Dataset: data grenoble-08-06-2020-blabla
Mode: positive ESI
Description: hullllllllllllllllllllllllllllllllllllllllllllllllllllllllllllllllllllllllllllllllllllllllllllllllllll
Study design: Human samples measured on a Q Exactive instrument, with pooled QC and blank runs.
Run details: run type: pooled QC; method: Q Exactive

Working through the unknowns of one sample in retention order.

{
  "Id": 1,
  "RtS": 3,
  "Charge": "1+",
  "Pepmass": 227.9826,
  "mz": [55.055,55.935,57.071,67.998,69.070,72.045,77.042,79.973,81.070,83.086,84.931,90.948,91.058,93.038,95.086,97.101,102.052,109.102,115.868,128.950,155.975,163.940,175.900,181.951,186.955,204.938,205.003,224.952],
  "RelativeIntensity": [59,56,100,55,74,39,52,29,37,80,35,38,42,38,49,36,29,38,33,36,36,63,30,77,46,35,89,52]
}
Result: Probably not a sample metabolite as such: iron adduct ion, FeC6H8N2O4+. A better scan would help confirm this. (p = 0.81)

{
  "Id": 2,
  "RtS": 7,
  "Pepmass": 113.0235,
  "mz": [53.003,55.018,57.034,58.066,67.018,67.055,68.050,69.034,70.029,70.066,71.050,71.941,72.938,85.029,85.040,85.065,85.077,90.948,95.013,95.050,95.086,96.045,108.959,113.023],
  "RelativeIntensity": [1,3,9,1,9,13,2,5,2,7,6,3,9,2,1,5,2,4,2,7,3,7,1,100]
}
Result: Mass differences fit H2O to 95.013, CO to 85.029, CO2 to 69.034, CH2O2 to 67.018. Fragments with one fitting formula: 95.013 C5H3O2+, 85.029 C4H5O2+, 69.034 C4H5O+, 67.018 C4H3O+, 57.034 C3H5O+, 55.018 C3H3O+. No confident formula. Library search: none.

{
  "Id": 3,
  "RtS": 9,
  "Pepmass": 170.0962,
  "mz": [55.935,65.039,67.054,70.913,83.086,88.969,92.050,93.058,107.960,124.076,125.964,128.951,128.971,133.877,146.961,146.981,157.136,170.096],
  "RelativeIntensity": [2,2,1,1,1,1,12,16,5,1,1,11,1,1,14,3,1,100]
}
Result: Composition C12H12N+; not identified further.

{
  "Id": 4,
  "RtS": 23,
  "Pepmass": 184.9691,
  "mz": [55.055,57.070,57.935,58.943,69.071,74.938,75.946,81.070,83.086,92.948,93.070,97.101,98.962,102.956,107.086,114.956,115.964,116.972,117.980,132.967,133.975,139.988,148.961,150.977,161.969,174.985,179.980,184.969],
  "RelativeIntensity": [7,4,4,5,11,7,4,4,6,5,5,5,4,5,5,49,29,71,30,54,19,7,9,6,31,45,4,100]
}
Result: Reads as inorganic or metal-containing ion. (p = 0.80)

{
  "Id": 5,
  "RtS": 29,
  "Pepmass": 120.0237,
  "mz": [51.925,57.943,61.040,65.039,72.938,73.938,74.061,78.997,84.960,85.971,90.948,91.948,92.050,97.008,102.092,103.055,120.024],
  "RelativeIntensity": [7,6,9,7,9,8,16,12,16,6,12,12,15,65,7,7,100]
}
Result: No confident formula. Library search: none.

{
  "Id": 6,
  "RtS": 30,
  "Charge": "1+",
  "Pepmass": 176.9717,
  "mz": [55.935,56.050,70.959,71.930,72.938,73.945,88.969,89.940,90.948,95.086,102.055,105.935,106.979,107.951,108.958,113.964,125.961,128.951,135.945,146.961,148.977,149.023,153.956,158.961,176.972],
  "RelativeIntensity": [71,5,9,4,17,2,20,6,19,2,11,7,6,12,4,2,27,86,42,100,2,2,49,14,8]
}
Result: Reads as inorganic or metal-containing ion. (p = 0.80)

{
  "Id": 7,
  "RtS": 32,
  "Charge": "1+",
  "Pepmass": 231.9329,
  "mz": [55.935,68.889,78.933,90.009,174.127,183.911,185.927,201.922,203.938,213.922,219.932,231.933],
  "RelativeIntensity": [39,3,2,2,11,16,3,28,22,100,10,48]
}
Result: Reads as inorganic or metal-containing ion. (p = 0.80)

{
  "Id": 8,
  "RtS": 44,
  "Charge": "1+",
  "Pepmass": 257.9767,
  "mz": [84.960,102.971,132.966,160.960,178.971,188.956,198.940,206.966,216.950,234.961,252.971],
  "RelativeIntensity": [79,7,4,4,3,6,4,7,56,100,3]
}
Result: Reads as inorganic or metal-containing ion. (p = 0.80)

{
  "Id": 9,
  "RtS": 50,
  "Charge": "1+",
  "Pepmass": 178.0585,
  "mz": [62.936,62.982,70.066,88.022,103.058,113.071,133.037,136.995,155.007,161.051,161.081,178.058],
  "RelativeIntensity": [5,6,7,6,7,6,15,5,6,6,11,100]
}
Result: Composition C6H9N3NaO2+; not identified further. Another ion of the same compound would help confirm this.

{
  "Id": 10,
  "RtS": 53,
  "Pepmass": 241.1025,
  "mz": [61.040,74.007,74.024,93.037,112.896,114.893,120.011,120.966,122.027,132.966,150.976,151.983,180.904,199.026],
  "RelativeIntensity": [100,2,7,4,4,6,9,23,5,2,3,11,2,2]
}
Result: Best ion formula, uncertain: C7H17N2O7+. Another ion of the same compound would help confirm this. (p = 0.87).
Fragment ions: m/z 74.024 C2H4NO2+

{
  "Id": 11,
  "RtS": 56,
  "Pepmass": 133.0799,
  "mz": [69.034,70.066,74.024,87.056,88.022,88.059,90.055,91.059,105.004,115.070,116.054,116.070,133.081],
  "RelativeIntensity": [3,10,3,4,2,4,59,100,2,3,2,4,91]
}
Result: Composition C4H10N3O2+; not identified further. What was isolated is the M+1 isotope of that ion.

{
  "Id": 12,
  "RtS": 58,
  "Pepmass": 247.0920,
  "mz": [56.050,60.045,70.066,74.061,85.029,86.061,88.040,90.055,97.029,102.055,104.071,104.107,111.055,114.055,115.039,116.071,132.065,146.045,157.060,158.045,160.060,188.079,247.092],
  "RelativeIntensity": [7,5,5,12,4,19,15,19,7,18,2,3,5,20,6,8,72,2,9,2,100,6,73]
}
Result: Fragments with one fitting formula: 132.065 C5H10NO3+, 116.071 C5H10NO2+, 115.039 C5H7O3+, 114.055 C5H8NO2+, 102.055 C4H8NO2+, 97.029 C5H5O2+, 90.055 C3H8NO2+, 88.040 C3H6NO2+, 86.061 C4H8NO+, 74.061 C3H8NO+, 70.066 C4H8N+, 60.045 C2H6NO+, 56.050 C3H6N+. No confident formula. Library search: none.

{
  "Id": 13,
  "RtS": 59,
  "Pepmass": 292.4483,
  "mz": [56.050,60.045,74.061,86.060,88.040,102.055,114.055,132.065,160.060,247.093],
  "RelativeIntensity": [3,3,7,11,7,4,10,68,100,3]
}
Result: Fragments with one fitting formula: 88.040 C3H6NO2+, 86.060 C4H8NO+, 74.061 C3H8NO+. No confident formula. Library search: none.

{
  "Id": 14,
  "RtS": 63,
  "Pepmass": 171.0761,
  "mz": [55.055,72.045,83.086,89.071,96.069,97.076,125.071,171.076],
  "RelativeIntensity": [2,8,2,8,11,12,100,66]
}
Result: Tentatively 1-methyl-5-imidazolelactic acid, Cn1cncc1CC(O)C(=O)O (C7H10N2O3, [M+H]+). (p = 0.56).
Chance of each structure for C7H10N2O3 [M+H]+: 1-methyl-5-imidazolelactic acid, Cn1cncc1CC(O)C(=O)O (56%); 2-hydroxy-3-(1-methylimidazol-4-yl)propanoic acid, Cn1cnc(CC(O)C(=O)O)c1 (7%); none of these (37%)
Fragment ions: m/z 171.076 C7H11N2O3+ (precursor); m/z 125.071 C6H9N2O+ loss of CH2O2; m/z 97.076 C5H9N2+ loss of C2H2O3; m/z 89.071 C3H9N2O+ loss of C4H2O2; m/z 72.045 C3H6NO+ loss of C4H5NO2

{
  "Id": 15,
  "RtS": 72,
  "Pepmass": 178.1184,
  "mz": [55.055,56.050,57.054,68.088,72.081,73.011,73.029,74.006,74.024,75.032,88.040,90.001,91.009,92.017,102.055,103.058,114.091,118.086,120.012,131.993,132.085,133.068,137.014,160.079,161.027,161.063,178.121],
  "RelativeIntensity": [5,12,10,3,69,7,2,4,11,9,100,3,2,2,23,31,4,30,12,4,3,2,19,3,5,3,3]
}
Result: Best ion formula, uncertain: C6H16N3O3+. (p = 0.87).
Fragment ions: m/z 178.121 C6H16N3O3+ (precursor); m/z 118.086 C5H12NO2+ loss of CH4N2O; m/z 102.055 C4H8NO2+ loss of C2H8N2O; m/z 88.040 C3H6NO2+ loss of C3H10N2O; m/z 74.024 C2H4NO2+; m/z 72.081 C4H10N+; m/z 56.050 C3H6N+; m/z 55.055 C4H7+

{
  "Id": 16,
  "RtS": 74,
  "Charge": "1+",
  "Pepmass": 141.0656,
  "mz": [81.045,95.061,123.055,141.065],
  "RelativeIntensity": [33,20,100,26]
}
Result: Tentatively imidazole propionate, O=C(O)CCc1c[nH]cn1 (C6H8N2O2, [M+H]+). (p = 0.53).
Chance of each structure for C6H8N2O2 [M+H]+: imidazole propionate, O=C(O)CCc1c[nH]cn1 (53%); 2-(1,2-dihydropyrazin-2-yl)acetic acid, O=C(O)CC1C=NC=CN1 (5%); none of these (42%)
Fragment ions: m/z 141.065 C6H9N2O2+ (precursor); m/z 123.055 C6H7N2O+ loss of H2O; m/z 95.061 C5H7N2+ loss of CH2O2; m/z 81.045 C4H5N2+ loss of C2H4O2

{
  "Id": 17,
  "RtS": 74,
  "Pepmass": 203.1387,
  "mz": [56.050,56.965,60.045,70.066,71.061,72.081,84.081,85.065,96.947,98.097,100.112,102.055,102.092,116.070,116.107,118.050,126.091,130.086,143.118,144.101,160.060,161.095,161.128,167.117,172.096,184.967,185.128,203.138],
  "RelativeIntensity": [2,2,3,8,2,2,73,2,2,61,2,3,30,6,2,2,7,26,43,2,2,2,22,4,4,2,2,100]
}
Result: Mass differences fit C2H2O to 161.128, C2H4O2 to 143.118. Fragments with one fitting formula: 102.092 C5H12NO+, 98.097 C6H12N+, 84.081 C5H10N+, 70.066 C4H8N+. No confident formula. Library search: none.

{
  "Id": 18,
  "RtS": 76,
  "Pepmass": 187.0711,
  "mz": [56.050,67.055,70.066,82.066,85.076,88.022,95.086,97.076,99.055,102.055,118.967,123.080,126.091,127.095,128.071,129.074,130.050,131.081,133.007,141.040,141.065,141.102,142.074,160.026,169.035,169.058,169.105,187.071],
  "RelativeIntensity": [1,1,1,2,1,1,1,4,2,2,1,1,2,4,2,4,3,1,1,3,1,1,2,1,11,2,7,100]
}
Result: Composition C7H11N2O4+; not identified further. A better scan would help confirm this.

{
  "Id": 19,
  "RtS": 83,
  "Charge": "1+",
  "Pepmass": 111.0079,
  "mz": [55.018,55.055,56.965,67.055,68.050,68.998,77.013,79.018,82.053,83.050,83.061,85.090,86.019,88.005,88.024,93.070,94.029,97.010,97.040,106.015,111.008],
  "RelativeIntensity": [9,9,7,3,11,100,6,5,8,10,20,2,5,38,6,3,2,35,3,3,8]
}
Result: Composition C5H3O3+; not identified further. May be an in-source fragment.
